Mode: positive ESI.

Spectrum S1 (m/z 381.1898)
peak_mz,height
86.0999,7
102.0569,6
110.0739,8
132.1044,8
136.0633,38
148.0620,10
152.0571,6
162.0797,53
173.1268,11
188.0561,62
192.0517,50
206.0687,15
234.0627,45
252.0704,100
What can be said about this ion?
Best ion formula, uncertain: C21H25N4O3+. This spectrum alone may not be enough to confirm it. RT = 2.4 min

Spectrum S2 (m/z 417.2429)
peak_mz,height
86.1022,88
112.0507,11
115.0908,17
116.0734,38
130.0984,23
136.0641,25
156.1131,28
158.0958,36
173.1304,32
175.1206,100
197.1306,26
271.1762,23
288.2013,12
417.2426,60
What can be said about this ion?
Low-mass fragments fit 158.0958 C11H12N+, 156.1131 C7H14N3O+, 112.0507 C4H6N3O+. RT = 2.4 min

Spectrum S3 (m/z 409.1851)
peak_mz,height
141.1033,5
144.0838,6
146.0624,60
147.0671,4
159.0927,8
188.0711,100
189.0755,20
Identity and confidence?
Ion C22H25N4O4+, likely [M+H]+ of C22H24N4O4; structure open. A better scan would help confirm this. Confidence 0.81. RT = 2.3 min

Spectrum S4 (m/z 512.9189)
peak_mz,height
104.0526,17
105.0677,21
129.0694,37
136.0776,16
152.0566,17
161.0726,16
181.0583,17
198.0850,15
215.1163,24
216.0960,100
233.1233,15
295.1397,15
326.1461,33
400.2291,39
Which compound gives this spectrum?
Low-mass fragments fit 129.0694 C10H9+. RT = 2.8 min

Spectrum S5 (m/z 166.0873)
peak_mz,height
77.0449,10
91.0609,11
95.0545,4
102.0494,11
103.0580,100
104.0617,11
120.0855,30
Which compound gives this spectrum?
Best ion formula, uncertain: C9H12NO2+. Much of the strong signal is not assigned to this ion. RT = 1.0 min

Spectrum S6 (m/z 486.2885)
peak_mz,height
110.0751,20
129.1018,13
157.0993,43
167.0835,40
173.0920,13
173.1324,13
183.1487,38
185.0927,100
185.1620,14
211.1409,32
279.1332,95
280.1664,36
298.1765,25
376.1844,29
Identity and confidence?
Best ion formula, uncertain: C22H40N5O7+. Confidence 0.53. RT = 3.2 min

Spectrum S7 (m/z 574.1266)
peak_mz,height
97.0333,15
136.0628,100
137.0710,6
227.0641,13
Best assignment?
Ion C19H25N7O12P+, likely [M+H]+ of C19H24N7O12P; structure open. Confidence 0.95. RT = 2.1 min.
Ranked candidates for C19H24N7O12P [M+H]+: Nc1ncnc2c1ncn2C1OC(CO)C(OP(=O)(O)OCC2OC(n3ccc(=O)[nH]c3=O)C(O)C2O)C1O: 0.25 | Uridylyladenosine, Nc1ncnc2c1ncn2C1OC(COP(=O)(O)OC2C(CO)OC(n3ccc(=O)[nH]c3=O)C2O)C(O)C1O: 0.17 | none of these: 0.58

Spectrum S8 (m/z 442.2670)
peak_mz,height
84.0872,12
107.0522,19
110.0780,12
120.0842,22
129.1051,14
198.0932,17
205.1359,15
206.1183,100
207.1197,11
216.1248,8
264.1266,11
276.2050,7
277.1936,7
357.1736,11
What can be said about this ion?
Best ion formula, uncertain: C25H36N3O4+. RT = 3.4 min

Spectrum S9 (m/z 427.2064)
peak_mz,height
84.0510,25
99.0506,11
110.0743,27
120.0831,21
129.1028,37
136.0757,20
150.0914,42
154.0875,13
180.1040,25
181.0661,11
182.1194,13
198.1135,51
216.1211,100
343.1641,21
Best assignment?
Low-mass fragments fit 150.0914 C9H12NO+, 136.0757 C8H10NO+, 129.1028 C6H13N2O+. RT = 2.9 min

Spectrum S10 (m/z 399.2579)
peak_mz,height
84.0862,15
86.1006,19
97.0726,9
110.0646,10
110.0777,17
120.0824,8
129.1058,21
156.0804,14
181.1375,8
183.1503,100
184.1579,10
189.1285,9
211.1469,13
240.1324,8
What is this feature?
Best ion formula, uncertain: C19H35N4O5+. RT = 3.2 min

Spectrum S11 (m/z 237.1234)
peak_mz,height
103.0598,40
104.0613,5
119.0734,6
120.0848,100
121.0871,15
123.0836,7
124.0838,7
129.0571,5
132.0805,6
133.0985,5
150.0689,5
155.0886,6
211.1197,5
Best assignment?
Ion C12H17N2O3+, likely [M+H]+ of C12H16N2O3; structure open. Much of the strong signal is not assigned to this ion. RT = 2.2 min

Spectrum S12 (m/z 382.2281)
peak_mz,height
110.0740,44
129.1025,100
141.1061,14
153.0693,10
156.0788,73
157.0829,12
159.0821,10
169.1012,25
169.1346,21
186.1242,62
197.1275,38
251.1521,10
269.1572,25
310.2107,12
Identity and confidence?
Low-mass fragments fit 169.1012 C13H13+, 129.1025 C6H13N2O+. RT = 2.8 min

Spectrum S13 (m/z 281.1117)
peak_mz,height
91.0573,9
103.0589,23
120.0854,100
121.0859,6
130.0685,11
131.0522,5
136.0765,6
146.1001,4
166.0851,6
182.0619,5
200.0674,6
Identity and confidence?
Best ion formula, uncertain: C13H17N2O5+. A better scan would help confirm this. RT = 2.3 min

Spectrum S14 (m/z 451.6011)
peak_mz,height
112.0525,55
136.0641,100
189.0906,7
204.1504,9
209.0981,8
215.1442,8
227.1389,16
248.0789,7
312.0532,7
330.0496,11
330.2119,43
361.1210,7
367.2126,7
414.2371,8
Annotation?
No confident match or formula. RT = 2.4 min

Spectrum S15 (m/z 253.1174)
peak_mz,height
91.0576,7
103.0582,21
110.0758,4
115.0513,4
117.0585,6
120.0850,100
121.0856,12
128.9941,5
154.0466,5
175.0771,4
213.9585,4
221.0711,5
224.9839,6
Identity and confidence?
Ion formula C12H17N2O4+; adduct and structure open. Much of the strong signal is not assigned to this ion. RT = 1.9 min

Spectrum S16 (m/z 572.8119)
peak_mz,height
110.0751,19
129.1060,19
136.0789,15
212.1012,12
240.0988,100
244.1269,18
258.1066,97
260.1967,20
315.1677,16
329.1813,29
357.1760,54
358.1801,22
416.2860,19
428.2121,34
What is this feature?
Unknown. RT = 3.5 min

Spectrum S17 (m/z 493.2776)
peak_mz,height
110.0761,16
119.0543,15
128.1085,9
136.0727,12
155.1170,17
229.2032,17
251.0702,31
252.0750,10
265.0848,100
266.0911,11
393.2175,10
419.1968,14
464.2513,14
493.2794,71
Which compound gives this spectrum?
Ion C28H37N4O4+, likely [M+H]+ of C28H36N4O4; structure open. A better scan would help confirm this. Confidence 0.87. RT = 3.4 min.
Ranked candidates for C28H36N4O4 [M+H]+: O=C1C2c3cc(ccc3OC2c2ccc(O)cc2)C2CC(O)=NCCCN1CCCCNCCCN2: 0.22 | O=C1CC2NCCCNCCCCN(CCCN1)C(=O)C=Cc1ccc(O)c(c1)Oc1ccc2cc1: 0.12 | O=C1CC2NCCCNCCCCN(CCCN1)C(=O)C1c3c(cccc32)OC1c1ccc(O)cc1: 0.12 | none of these: 0.54

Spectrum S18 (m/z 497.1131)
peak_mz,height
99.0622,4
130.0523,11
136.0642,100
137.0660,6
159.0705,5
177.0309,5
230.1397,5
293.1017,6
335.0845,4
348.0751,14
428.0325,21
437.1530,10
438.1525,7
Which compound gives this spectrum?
Best ion formula, uncertain: C18H22N6O9P+. A better scan would help confirm this. Confidence 0.72. RT = 2.5 min.
Ranked candidates for C18H21N6O9P [M+H]+: 2-Amino-3-hydroxy-4-methylbenzoyl-AMP, Cc1ccc(C(=O)OP(=O)(O)OCC2OC(n3cnc4c(N)ncnc43)C(O)C2O)c(N)c1O: 0.28 | Cc1ncc(COP(=O)(O)OC2C(CO)OC(n3cnc4c(N)ncnc43)C2O)c(C=O)c1O: 0.05 | none of these: 0.67

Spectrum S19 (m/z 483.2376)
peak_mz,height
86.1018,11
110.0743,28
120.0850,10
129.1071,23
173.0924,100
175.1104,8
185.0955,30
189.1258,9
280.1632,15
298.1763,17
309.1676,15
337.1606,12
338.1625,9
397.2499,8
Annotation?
Low-mass fragments fit 173.0924 C7H13N2O3+. RT = 3.2 min

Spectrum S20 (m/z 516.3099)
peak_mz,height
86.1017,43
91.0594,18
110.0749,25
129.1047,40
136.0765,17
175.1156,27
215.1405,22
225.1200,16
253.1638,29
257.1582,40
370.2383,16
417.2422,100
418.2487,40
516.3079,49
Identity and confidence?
Best ion formula, uncertain: C22H42N7O7+. A better scan would help confirm this. RT = 3.3 min

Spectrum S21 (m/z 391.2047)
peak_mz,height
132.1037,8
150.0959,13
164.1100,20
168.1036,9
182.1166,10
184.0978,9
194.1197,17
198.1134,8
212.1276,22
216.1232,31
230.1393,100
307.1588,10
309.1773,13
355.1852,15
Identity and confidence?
Ion C17H31N2O8+, likely [M+H]+ of C17H30N2O8; structure open. A better scan would help confirm this. Confidence 0.87. RT = 2.5 min.
Ranked candidates for C17H30N2O8 [M+H]+: CC(C)CC(NCC(=O)C(O)C(O)C(O)CO)C(=O)N1CCCC1C(=O)O (in silico): 0.16 | none of these: 0.84

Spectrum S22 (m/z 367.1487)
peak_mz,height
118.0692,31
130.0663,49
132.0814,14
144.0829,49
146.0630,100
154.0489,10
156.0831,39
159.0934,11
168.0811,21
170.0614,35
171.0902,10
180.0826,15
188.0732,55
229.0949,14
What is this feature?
Best ion formula, uncertain: C17H23N2O7+. A better scan would help confirm this. Much of the strong signal is not assigned to this ion. RT = 2.3 min

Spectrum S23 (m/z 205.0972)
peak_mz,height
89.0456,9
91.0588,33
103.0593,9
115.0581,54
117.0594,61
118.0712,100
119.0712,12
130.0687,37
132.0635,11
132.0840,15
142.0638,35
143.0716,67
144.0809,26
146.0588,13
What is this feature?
Low-mass fragments fit 144.0809 C10H10N+. RT = 2.3 min

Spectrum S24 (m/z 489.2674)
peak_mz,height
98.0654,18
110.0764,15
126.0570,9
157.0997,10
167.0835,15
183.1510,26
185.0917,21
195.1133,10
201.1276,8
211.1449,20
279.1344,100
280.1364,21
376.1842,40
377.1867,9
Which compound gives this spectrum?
Ion C25H37N4O6+, likely [M+H]+ of C25H36N4O6; structure open. Likely class: Polypeptides. A better scan would help confirm this. Confidence 0.93. RT = 3.2 min.
Ranked candidates for C25H36N4O6 [M+H]+: CC(C)CC(N)C(=O)N1CCCC1C(=O)N1CCCC1C(=O)NC(Cc1ccc(O)cc1)C(=O)O (in silico): 0.08 | CCC(C)C(N)C(=O)N1CCCC1C(=O)N1CCCC1C(=O)NC(Cc1ccc(O)cc1)C(=O)O (in silico): 0.08 | none of these: 0.84

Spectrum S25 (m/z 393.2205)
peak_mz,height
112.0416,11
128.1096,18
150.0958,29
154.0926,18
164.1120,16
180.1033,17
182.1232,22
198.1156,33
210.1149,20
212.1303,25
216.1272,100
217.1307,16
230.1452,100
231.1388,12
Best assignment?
Ion formula C17H33N2O8+; adduct and structure open. A better scan would help confirm this. RT = 2.6 min

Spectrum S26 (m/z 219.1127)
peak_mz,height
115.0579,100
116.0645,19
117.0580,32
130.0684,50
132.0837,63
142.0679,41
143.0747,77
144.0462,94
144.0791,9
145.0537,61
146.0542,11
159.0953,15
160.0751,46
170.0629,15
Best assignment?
Not annotated. RT = 3.3 min

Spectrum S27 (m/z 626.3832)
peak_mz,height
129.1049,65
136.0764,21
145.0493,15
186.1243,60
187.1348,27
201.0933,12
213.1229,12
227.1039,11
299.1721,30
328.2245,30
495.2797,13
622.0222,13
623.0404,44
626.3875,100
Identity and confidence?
Ion C29H52N7O8+, likely [M+H]+ of C29H51N7O8; structure open. A better scan would help confirm this. Confidence 0.79. RT = 3.3 min

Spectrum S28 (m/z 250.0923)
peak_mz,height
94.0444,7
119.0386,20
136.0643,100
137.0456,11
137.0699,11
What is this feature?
Ion formula C10H12N5O3+; adduct and structure open. A better scan would help confirm this. RT = 1.2 min

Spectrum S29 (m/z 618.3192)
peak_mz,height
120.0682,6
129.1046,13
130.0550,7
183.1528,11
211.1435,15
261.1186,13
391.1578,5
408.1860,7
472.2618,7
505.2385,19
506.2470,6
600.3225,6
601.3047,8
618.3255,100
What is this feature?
Ion C29H44N7O8+, likely [M+H]+ of C29H43N7O8; structure open. Likely class: Polypeptides. A better scan would help confirm this. Confidence 0.88. RT = 3.3 min

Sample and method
Sample origin: Mus musculus
MS platform: maXis 4G
Sample: extract: methanol-water (7:3); treatment: taurocholic acid gavage; material: stomach
Dataset: Bile acids gavage experiment
